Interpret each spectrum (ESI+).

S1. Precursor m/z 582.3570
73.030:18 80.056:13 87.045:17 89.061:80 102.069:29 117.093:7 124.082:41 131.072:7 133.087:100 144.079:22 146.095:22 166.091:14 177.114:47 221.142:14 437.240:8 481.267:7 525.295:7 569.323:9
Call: By mass alone: 89.061 C4H9O2+, 87.045 C4H7O2+, 73.030 C3H5O2+. Formula: undetermined. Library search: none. Eluted at 5.2 min.

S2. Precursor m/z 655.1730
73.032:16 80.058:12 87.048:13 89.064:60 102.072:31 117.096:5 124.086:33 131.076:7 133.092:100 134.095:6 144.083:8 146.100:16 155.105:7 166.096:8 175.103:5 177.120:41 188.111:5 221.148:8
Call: Formula: undetermined. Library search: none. Eluted at 5.3 min.

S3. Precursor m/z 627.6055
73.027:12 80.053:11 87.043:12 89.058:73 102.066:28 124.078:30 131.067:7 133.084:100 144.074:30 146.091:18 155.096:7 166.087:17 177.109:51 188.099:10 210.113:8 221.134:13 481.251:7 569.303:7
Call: By mass alone: 89.058 C4H9O2+, 87.043 C4H7O2+, 73.027 C3H5O2+. Formula: undetermined. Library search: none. Eluted at 5.2 min.

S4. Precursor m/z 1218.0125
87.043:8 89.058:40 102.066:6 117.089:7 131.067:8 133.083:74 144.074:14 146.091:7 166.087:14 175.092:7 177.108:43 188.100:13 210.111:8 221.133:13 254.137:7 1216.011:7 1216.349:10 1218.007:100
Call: By mass alone: 89.058 C4H9O2+, 87.043 C4H7O2+. Formula: undetermined. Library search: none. Eluted at 5.5 min.

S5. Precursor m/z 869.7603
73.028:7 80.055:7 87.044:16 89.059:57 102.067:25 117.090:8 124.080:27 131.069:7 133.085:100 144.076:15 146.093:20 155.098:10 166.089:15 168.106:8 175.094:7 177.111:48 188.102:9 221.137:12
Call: By mass alone: 89.059 C4H9O2+, 87.044 C4H7O2+, 73.028 C3H5O2+. Formula: undetermined. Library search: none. Eluted at 5.5 min.

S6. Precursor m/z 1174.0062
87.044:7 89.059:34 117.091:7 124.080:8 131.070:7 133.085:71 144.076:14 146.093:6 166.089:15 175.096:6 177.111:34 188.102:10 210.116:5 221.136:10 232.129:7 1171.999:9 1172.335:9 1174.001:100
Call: By mass alone: 89.059 C4H9O2+, 87.044 C4H7O2+. Formula: undetermined. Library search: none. Eluted at 5.5 min.

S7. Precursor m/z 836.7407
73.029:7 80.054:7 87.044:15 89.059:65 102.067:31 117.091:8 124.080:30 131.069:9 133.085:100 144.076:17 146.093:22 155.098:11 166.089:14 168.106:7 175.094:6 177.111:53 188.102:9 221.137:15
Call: By mass alone: 89.059 C4H9O2+, 87.044 C4H7O2+, 73.029 C3H5O2+. Formula: undetermined. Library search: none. Eluted at 5.4 min.

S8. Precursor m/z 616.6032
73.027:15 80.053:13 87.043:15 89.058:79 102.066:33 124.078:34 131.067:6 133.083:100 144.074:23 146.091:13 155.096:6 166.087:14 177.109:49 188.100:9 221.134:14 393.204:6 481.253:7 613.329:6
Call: By mass alone: 146.091 C5H12N3O2+, 89.058 C4H9O2+, 87.043 C4H7O2+, 73.027 C3H5O2+. Formula: undetermined. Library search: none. Eluted at 5.2 min.

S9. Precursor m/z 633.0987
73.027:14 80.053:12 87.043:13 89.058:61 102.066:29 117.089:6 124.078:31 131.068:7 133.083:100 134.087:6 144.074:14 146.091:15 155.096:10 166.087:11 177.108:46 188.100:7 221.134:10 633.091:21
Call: By mass alone: 146.091 C5H12N3O2+, 87.043 C4H7O2+, 73.027 C3H5O2+. Formula: undetermined. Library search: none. Eluted at 5.2 min.

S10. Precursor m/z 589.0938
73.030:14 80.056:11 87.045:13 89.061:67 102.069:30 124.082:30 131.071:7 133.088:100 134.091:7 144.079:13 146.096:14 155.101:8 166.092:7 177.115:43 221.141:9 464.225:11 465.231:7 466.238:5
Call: By mass alone: 89.061 C4H9O2+, 87.045 C4H7O2+, 73.030 C3H5O2+. Formula: undetermined. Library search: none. Eluted at 5.2 min.

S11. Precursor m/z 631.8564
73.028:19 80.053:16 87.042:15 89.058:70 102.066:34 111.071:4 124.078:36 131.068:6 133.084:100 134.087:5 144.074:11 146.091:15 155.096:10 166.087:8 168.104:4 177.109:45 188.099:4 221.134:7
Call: By mass alone: 146.091 C5H12N3O2+, 89.058 C4H9O2+, 87.042 C4H7O2+, 73.028 C3H5O2+. Formula: undetermined. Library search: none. Eluted at 5.2 min.

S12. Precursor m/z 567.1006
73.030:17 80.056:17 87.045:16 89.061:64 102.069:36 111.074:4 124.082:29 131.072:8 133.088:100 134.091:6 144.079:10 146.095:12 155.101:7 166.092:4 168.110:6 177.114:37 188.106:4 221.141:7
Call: By mass alone: 89.061 C4H9O2+, 87.045 C4H7O2+, 73.030 C3H5O2+. Formula: undetermined. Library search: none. Eluted at 5.2 min.

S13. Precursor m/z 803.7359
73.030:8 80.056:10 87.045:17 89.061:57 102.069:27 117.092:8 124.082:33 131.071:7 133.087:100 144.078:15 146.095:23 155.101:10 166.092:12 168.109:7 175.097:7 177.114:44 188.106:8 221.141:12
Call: By mass alone: 89.061 C4H9O2+, 87.045 C4H7O2+, 73.030 C3H5O2+. Formula: undetermined. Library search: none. Eluted at 5.4 min.

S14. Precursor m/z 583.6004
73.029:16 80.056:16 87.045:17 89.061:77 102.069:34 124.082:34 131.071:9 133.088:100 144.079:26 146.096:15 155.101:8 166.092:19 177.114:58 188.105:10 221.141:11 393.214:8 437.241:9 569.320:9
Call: By mass alone: 89.061 C4H9O2+, 87.045 C4H7O2+, 73.029 C3H5O2+. Formula: undetermined. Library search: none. Eluted at 5.2 min.

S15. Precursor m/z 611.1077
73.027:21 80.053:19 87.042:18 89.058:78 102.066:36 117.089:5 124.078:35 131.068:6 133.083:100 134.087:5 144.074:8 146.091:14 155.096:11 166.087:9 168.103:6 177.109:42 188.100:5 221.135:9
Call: By mass alone: 89.058 C4H9O2+, 87.042 C4H7O2+, 73.027 C3H5O2+. Formula: undetermined. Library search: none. Eluted at 5.2 min.

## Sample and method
Species: Homo sapiens
Acquired on: maXis
Preparation in this study: Dry fecal swabs extracted with 90% ethanol, resuspended in 50% methanol; internal standards sulfonamides; C18 reverse-phase UHPLC, Bruker maXis Impact HD, positive ESI.
Study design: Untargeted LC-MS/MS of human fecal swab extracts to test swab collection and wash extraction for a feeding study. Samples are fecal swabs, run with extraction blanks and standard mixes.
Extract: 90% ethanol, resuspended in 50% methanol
Material: feces (swab extract)
Method: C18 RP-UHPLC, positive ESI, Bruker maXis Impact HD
Title: feeding study
